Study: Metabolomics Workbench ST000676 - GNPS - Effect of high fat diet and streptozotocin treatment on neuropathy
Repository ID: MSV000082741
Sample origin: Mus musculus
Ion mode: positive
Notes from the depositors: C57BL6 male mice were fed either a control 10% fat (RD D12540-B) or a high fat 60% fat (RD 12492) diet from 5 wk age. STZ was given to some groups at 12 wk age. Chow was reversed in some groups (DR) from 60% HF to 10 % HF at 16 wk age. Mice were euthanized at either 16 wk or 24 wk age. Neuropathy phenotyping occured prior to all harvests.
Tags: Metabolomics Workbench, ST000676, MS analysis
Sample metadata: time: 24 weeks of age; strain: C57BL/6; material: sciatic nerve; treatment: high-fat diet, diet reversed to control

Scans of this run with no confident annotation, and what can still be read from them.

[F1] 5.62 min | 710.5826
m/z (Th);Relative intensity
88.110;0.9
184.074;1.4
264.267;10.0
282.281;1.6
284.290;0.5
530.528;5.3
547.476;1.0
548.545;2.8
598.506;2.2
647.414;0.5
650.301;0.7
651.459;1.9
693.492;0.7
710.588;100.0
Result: Formula candidates: C42H81NO5P+, score 0.15. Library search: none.

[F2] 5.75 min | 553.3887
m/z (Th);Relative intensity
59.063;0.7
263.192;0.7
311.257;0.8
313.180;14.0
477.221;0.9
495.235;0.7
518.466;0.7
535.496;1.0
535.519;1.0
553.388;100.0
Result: Formula candidates: C35H53O5+, score 0.14. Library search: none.

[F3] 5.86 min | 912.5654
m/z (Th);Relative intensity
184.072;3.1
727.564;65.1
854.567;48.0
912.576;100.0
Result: Ion formula C52H83NO10P+; adduct and structure open.
